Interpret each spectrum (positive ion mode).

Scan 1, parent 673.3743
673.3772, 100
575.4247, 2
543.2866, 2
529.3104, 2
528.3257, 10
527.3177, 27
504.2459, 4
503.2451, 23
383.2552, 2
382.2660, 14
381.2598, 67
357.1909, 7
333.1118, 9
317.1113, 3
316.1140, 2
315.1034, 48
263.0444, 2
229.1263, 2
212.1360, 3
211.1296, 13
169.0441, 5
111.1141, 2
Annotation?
Tentatively Rha-Rha-C10-C10, CCCCCCCC(CC(=O)O)OC(=O)CC(CCCCCCC)OC1OC(C)C(O)C(O)C1OC1OC(C)C(O)C(O)C1O or a related isomer (C32H58O13, [M+Na]+). Class: Fatty Acyls. (p = 0.66). RT = 4.9 min.
Candidates for C32H58O13 [M+Na]+, with the chance of each: Rha-Rha-C10-C10, CCCCCCCC(CC(=O)O)OC(=O)CC(CCCCCCC)OC1OC(C)C(O)C(O)C1OC1OC(C)C(O)C(O)C1O, p=66% | CCCCCCCC(CC(=O)O)OC(=O)CC(CCCCCCC)OC1OC(C)C(O)C(OC2OC(C)C(O)C(O)C2O)C1O, p=6% | CCCCCCCC(CC(=O)O)OC(=O)CC(CCCCCCC)OC1(OC2OC(C)C(O)C(O)C2O)COC(C)C(O)C1O, p=5% | CCCCCC(C)C(CC(=O)O)OC(=O)CC(OC1OC(C)C(O)C(O)C1OC1OC(C)C(O)C(O)C1O)C(C)CCCCC, p=4% | none of these, p=19%
Assigned peaks: 211.1296 = C10H20NaO3+ | 527.3177 = C26H48NaO9+ | 673.3772 = C32H58NaO13+ precursor

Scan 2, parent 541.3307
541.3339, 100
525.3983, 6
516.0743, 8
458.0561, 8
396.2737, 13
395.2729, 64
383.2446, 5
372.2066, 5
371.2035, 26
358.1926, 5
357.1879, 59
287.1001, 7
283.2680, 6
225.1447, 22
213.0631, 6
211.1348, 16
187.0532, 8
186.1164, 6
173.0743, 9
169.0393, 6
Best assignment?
Ion C27H50NaO9+, likely [M+Na]+ of C27H50O9; structure open. A better scan would help confirm this. (p = 0.83). RT = 5.5 min.
Candidates for C27H50O9 [M+Na]+, with the chance of each: CCCCCCCCC(CC(=O)OC(CCCCCCC)CC(=O)O)OC1OC(C)C(O)C(O)C1O, p=5% | CCCCCCCCC(CC(=O)O)OC(=O)CC(CCCCCCC)OC1OC(C)C(O)C(O)C1O (in silico), p=5% | none of these, p=90%
Assigned peaks: 211.1348 = C12H19O3+ | 225.1447 = C11H22NaO3+ | 395.2729 = C21H40NaO5+ | 541.3339 = C27H50NaO9+ precursor

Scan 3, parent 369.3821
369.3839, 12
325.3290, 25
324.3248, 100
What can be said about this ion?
Likely Stearamidopropyl dimethylamine, CCCCCCCCCCCCCCCCCC(=O)NCCCN(C)C or a close isomer (C23H48N2O, [M+H]+). Class: Fatty Acyls. (p = 0.80). RT = 5.2 min.
Candidates for C23H48N2O [M+H]+, with the chance of each: Stearamidopropyl dimethylamine, CCCCCCCCCCCCCCCCCC(=O)NCCCN(C)C, p=80% | none of these, p=20%
Assigned peaks: 324.3248 = C21H42NO+ (C2H7N lost) | 369.3839 = C23H49N2O+ precursor

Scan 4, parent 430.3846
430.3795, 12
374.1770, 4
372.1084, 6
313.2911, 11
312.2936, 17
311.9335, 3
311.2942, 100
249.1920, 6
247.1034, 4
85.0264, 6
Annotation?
Tentative composition C25H52NO4+. (p = 0.80). RT = 5.4 min.
Candidates, with the chance of each: bis(2-hydroxyethyl)-methyl-(2-octadecanoyloxyethyl)azanium, CCCCCCCCCCCCCCCCCC(=O)OCC[N+](C)(CCO)CCO as [M]+, p=23% | 2-(2-prop-2-enoxyethoxy)ethyl octadecanoate, C=CCOCCOCCOC(=O)CCCCCCCCCCCCCCCCC as [M+NH4]+, p=7% | none of these, p=70%
Assigned peaks: 311.2942 = C20H39O2+ | 313.2911 = C23H37+

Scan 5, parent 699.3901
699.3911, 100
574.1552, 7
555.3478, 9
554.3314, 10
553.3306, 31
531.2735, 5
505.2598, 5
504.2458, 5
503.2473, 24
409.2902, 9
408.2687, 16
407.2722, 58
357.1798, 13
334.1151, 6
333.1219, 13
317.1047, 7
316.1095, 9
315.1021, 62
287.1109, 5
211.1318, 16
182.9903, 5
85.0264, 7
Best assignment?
Ion C34H60NaO13+, likely [M+Na]+ of C34H60O13; structure open. Class: Fatty Acyls. (p = 0.91). RT = 5.2 min.
Candidates for C34H60O13 [M+Na]+, with the chance of each: CCCCCCCC=CC(CC(=O)O)OC(=O)CC(CCCCCCC)OC1OC(C)C(O)C(O)C1OC1OC(C)C(O)C(O)C1O (in silico), p=12% | none of these, p=88%
Assigned peaks: 85.0264 = C2H6NaO2+ | 407.2722 = C22H40NaO5+ | 553.3306 = C28H50NaO9+ | 699.3911 = C34H60NaO13+ precursor

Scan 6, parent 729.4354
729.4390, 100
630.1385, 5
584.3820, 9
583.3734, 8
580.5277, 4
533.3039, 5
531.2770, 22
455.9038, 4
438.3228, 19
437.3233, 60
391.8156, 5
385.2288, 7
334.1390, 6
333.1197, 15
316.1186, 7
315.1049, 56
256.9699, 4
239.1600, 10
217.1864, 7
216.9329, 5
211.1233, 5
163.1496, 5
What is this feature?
Ion C36H66NaO13+, likely [M+Na]+ of C36H66O13; structure open. A better scan would help confirm this. (p = 0.74). RT = 5.9 min.
Candidates for C36H66O13 [M+Na]+, with the chance of each: CCCCCCCCCC(CC(=O)O)OC(=O)CC(CCCCCCCCC)OC1OC(C)C(O)C(O)C1OC1OC(C)C(O)C(O)C1O, p=35% | none of these, p=65%
Assigned peaks: 163.1496 = C12H19+ | 239.1600 = C12H24NaO3+ | 333.1197 = C14H21O9+ | 583.3734 = C28H55O12+ | 729.4390 = C36H66NaO13+ precursor

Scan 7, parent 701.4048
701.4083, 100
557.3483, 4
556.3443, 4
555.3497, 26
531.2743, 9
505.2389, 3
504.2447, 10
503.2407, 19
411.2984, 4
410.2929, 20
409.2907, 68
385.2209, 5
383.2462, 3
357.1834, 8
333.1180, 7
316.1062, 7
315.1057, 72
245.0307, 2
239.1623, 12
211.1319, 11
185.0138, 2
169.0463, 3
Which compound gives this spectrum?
Tentatively CCCCCCCCCC(CC(=O)O)OC(=O)CC(CCCCCCC)OC1OC(C)C(O)C(O)C1OC1OC(C)C(O)C(O)C1O or a related isomer (C34H62O13, [M+Na]+). Class: Fatty Acyls. (p = 0.52). RT = 5.4 min.
Candidates for C34H62O13 [M+Na]+, with the chance of each: CCCCCCCCCC(CC(=O)O)OC(=O)CC(CCCCCCC)OC1OC(C)C(O)C(O)C1OC1OC(C)C(O)C(O)C1O, p=38% | none of these, p=62%
Assigned peaks: 383.2462 = C21H35O6+ | 503.2407 = C22H40NaO11+ | 555.3497 = C28H52NaO9+ | 701.4083 = C34H62NaO13+ precursor

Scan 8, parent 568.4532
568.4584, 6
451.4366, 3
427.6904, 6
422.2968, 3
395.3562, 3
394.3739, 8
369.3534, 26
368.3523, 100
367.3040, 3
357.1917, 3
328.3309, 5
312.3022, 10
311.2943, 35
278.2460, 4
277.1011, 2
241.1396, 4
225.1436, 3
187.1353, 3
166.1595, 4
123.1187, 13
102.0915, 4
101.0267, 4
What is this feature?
Ion C33H62NO6+, likely [M+H]+ of C33H61NO6; structure open. (p = 0.82). RT = 5.8 min.
Candidates for C33H61NO6 [M+H]+, with the chance of each: CCCCCCCCCCCCCCCCCC(=O)OCCN1C(C)(C)CC(OC(=O)CCC(=O)O)CC1(C)C (in silico), p=21% | none of these, p=79%
Assigned peaks: 102.0915 = C5H12NO+ | 311.2943 = C20H39O2+ | 368.3523 = C23H46NO2+ | 568.4584 = C33H62NO6+ precursor

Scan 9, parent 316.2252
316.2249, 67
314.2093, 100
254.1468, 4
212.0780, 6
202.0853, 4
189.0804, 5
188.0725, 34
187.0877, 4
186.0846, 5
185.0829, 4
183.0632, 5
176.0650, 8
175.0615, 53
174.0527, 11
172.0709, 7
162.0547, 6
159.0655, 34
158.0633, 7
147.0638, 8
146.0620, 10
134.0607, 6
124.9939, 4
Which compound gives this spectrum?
Ion C20H30NO2+, likely [M+H]+ of C20H29NO2; structure open. RT = 5.1 min

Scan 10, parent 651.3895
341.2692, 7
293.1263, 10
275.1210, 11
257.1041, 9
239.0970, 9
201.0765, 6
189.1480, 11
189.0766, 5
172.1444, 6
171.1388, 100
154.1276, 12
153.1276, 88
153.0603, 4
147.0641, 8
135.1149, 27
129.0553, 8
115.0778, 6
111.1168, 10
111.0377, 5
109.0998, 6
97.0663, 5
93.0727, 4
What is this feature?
Tentatively Rha-Rha-C10-C10, CCCCCCCC(CC(=O)O)OC(=O)CC(CCCCCCC)OC1OC(C)C(O)C(O)C1OC1OC(C)C(O)C(O)C1O or a related isomer (C32H58O13, [M+H]+). Class: Fatty Acyls. (p = 0.59). RT = 4.9 min.
Candidates for C32H58O13 [M+H]+, with the chance of each: Rha-Rha-C10-C10, CCCCCCCC(CC(=O)O)OC(=O)CC(CCCCCCC)OC1OC(C)C(O)C(O)C1OC1OC(C)C(O)C(O)C1O, p=59% | CCCCCCCC(CC(=O)O)OC(=O)CC(CCCCCCC)OC1OC(C)C(O)C(OC2OC(C)C(O)C(O)C2O)C1O, p=12% | none of these, p=29%
Assigned peaks: 97.0663 = C6H9O+ | 109.0998 = C8H13+ | 111.1168 = C8H15+ | 129.0553 = C6H9O3+ | 135.1149 = C10H15+ | 147.0641 = C6H11O4+ | 153.1276 = C10H17O+ | 171.1388 = C10H19O2+ | 189.0766 = C8H13O5+ | 189.1480 = C10H21O3+ | 201.0765 = C9H13O5+ | 257.1041 = C12H17O6+ | 293.1263 = C12H21O8+ | 341.2692 = C20H37O4+

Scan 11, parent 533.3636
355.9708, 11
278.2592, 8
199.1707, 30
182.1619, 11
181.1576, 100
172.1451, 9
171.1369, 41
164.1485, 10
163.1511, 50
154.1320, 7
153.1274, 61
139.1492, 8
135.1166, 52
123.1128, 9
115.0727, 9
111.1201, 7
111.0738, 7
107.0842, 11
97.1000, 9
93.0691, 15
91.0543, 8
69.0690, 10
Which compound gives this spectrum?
Tentatively CCCCCCCCCC(CC(=O)OC(CCCCCCC)CC(=O)O)OC1OC(C)C(O)C(O)C1O or a related isomer (C28H52O9, [M+H]+). Class: Fatty Acyls. (p = 0.52). RT = 5.9 min.
Candidates for C28H52O9 [M+H]+, with the chance of each: CCCCCCCCCC(CC(=O)OC(CCCCCCC)CC(=O)O)OC1OC(C)C(O)C(O)C1O, p=26% | CCCCCCCCCC(CC(=O)O)OC(=O)CC(CCCCCCC)OC1OC(C)C(O)C(O)C1O, p=18% | none of these, p=56%
Assigned peaks: 69.0690 = C5H9+ | 91.0543 = C7H7+ | 93.0691 = C7H9+ | 97.1000 = C7H13+ | 107.0842 = C8H11+ | 135.1166 = C10H15+ | 139.1492 = C10H19+ | 153.1274 = C10H17O+ | 171.1369 = C10H19O2+ | 181.1576 = C12H21O+ | 199.1707 = C12H23O2+

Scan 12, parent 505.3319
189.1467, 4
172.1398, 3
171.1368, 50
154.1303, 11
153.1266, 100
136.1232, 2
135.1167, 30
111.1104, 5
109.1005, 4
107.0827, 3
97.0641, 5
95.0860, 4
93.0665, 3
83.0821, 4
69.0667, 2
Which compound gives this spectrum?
Likely Rha-C10-C10, CCCCCCCC(CC(=O)O)OC(=O)CC(CCCCCCC)OC1OC(C)C(O)C(O)C1O or a close isomer (C26H48O9, [M+H]+). Class: Fatty Acyls. (p = 0.79). RT = 5.3 min.
Candidates for C26H48O9 [M+H]+, with the chance of each: Rha-C10-C10, CCCCCCCC(CC(=O)O)OC(=O)CC(CCCCCCC)OC1OC(C)C(O)C(O)C1O, p=79% | none of these, p=21%
Assigned peaks: 95.0860 = C7H11+ | 97.0641 = C6H9O+ | 135.1167 = C10H15+ | 153.1266 = C10H17O+ | 171.1368 = C10H19O2+ | 189.1467 = C10H21O3+

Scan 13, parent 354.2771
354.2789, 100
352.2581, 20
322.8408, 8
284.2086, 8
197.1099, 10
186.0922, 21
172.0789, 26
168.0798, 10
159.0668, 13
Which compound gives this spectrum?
Tentative composition C24H36NO+. A better scan would help confirm this. RT = 5.7 min

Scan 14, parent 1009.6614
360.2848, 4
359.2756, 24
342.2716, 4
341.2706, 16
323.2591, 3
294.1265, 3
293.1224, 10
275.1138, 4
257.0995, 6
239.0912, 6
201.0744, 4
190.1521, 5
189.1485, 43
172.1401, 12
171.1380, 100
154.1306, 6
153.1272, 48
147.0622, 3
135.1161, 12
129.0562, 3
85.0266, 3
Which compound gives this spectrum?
Tentative composition C52H97O18+. (p = 0.71). RT = 5.3 min.
Candidates for C26H48O9 [2M+H]+, with the chance of each: Rha-C10-C10, CCCCCCCC(CC(=O)O)OC(=O)CC(CCCCCCC)OC1OC(C)C(O)C(O)C1O, p=30% | none of these, p=70%
Assigned peaks: 135.1161 = C10H15+ | 153.1272 = C10H17O+ | 171.1380 = C10H19O2+ | 189.1485 = C10H21O3+ | 239.0912 = C12H15O5+ | 257.0995 = C12H17O6+ | 275.1138 = C12H19O7+ | 293.1224 = C12H21O8+ | 341.2706 = C20H37O4+

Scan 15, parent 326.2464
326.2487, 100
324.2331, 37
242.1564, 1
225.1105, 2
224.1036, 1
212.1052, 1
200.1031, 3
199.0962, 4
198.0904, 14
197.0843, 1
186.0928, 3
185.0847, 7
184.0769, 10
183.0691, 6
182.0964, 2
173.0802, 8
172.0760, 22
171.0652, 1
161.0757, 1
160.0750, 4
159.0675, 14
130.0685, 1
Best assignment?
Ion C22H32NO+, likely [M+H]+ of C22H31NO; structure open. Class: Quinolines and derivatives. (p = 0.98). RT = 5.2 min.
Candidates for C22H31NO [M+H]+, with the chance of each: 2-[(E)-tridec-4-enyl]-1H-quinolin-4-one, CCCCCCCCC=CCCCc1cc(=O)c2ccccc2[nH]1, p=30% | 3-[(E)-dodec-1-enyl]-2-methyl-1H-quinolin-4-one, CCCCCCCCCCC=Cc1c(C)[nH]c2ccccc2c1=O, p=5% | none of these, p=65%
Assigned peaks: 160.0750 = C10H10NO+ | 172.0760 = C11H10NO+ | 182.0964 = C13H12N+ | 184.0769 = C12H10NO+ | 186.0928 = C12H12NO+ | 198.0904 = C13H12NO+ | 326.2487 = C22H32NO+ precursor

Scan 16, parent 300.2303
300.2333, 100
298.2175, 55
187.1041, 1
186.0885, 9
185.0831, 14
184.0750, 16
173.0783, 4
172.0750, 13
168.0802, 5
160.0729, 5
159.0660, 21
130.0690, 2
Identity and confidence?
The ion is C20H30NO+. RT = 4.9 min

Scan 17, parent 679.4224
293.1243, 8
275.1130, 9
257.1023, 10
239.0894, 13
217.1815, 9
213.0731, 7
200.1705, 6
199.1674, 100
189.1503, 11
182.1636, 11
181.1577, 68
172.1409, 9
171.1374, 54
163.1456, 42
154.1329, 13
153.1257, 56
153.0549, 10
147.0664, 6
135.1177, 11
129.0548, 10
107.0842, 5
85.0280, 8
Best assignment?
Tentatively CCCCCCCCCC(CC(=O)OC(CCCCCCC)CC(=O)O)OC1OC(C)C(O)C(O)C1OC1OC(C)C(O)C(O)C1O or a related isomer (C34H62O13, [M+H]+). Class: Fatty Acyls. (p = 0.52). RT = 5.4 min.
Candidates for C34H62O13 [M+H]+, with the chance of each: CCCCCCCCCC(CC(=O)OC(CCCCCCC)CC(=O)O)OC1OC(C)C(O)C(O)C1OC1OC(C)C(O)C(O)C1O, p=18% | CCCCCCCCCC(CC(=O)O)OC(=O)CC(CCCCCCC)OC1OC(C)C(O)C(O)C1OC1OC(C)C(O)C(O)C1O, p=14% | none of these, p=68%
Assigned peaks: 85.0280 = C4H5O2+ | 107.0842 = C8H11+ | 129.0548 = C6H9O3+ | 135.1177 = C10H15+ | 147.0664 = C6H11O4+ | 153.0549 = C8H9O3+ | 153.1257 = C10H17O+ | 171.1374 = C10H19O2+ | 181.1577 = C12H21O+ | 189.1503 = C10H21O3+ | 199.1674 = C12H23O2+ | 217.1815 = C12H25O3+ | 239.0894 = C12H15O5+ | 257.1023 = C12H17O6+ | 275.1130 = C12H19O7+ | 293.1243 = C12H21O8+

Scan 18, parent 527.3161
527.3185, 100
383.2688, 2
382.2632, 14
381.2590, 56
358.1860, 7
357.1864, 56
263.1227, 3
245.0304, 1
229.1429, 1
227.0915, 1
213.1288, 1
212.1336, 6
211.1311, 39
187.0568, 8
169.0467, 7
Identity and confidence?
Likely Rha-C10-C10, CCCCCCCC(CC(=O)O)OC(=O)CC(CCCCCCC)OC1OC(C)C(O)C(O)C1O or a close isomer (C26H48O9, [M+Na]+). (p = 0.81). RT = 5.3 min.
Candidates for C26H48O9 [M+Na]+, with the chance of each: Rha-C10-C10, CCCCCCCC(CC(=O)O)OC(=O)CC(CCCCCCC)OC1OC(C)C(O)C(O)C1O, p=81% | none of these, p=19%
Assigned peaks: 169.0467 = C6H10NaO4+ | 187.0568 = C6H12NaO5+ | 263.1227 = C13H20NaO4+ | 381.2590 = C20H38NaO5+ | 527.3185 = C26H48NaO9+ precursor

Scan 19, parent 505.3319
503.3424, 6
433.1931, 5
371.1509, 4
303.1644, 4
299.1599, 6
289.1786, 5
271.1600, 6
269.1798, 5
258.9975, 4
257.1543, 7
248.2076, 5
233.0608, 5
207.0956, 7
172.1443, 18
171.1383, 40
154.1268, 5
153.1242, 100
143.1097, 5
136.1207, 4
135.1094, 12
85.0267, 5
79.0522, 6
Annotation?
Tentative composition C26H49O9+. Much of the strong signal is not assigned to this ion. RT = 5.0 min

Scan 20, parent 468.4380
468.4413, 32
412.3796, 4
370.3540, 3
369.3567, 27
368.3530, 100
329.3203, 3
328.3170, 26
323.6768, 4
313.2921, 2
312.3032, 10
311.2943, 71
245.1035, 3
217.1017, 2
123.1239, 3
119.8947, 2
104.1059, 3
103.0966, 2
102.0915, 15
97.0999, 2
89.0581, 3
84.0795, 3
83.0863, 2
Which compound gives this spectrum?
Tentatively CCCCCCCCCCCCCCCCCC(=O)OCCN1C(C)(C)CC(O)CC1(C)C or a related isomer (C29H57NO3, [M+H]+). Class: Fatty Acyls. (p = 0.61). RT = 5.7 min.
Candidates for C29H57NO3 [M+H]+, with the chance of each: CCCCCCCCCCCCCCCCCC(=O)OCCN1C(C)(C)CC(O)CC1(C)C, p=61% | none of these, p=39%
Assigned peaks: 102.0915 = C5H12NO+ | 311.2943 = C20H39O2+ | 328.3170 = C20H42NO2+ | 368.3530 = C23H46NO2+ | 412.3796 = C25H50NO3+ (C4H8 lost) | 468.4413 = C29H58NO3+ precursor

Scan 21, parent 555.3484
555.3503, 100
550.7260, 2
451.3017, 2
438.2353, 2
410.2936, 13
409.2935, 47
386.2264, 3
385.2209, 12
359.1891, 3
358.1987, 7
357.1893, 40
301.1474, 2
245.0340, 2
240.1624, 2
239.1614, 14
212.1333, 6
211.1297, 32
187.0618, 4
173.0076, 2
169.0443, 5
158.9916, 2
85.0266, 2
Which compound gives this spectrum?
Tentatively CCCCCCCCCC(CC(=O)O)OC(=O)CC(CCCCCCC)OC1OC(C)C(O)C(O)C1O or a related isomer (C28H52O9, [M+Na]+). Class: Fatty Acyls. (p = 0.52). RT = 5.8 min.
Candidates for C28H52O9 [M+Na]+, with the chance of each: CCCCCCCCCC(CC(=O)O)OC(=O)CC(CCCCCCC)OC1OC(C)C(O)C(O)C1O, p=40% | CCCCCCCCCC(CC(=O)OC(CCCCCCC)CC(=O)O)OC1OC(C)C(O)C(O)C1O, p=15% | none of these, p=45%
Assigned peaks: 187.0618 = C8H11O5+ | 211.1297 = C10H20NaO3+ | 409.2935 = C22H42NaO5+ | 555.3503 = C28H52NaO9+ precursor

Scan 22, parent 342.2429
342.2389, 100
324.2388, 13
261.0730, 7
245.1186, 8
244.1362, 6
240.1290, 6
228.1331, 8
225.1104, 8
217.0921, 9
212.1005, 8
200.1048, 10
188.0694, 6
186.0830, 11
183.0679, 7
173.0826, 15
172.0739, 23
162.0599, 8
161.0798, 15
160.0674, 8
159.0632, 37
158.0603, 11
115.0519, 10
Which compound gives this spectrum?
Tentative composition C22H32NO2+. RT = 5.2 min

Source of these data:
Sample origin: Pseudomonas aeruginosa
MS platform: microTOF LC
Preparation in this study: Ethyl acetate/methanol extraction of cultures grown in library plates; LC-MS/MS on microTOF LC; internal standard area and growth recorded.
Extract: ethyl acetate/methanol
Genotype: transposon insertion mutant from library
Strain: PA14
Dataset: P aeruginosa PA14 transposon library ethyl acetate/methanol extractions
Keywords: proteomics
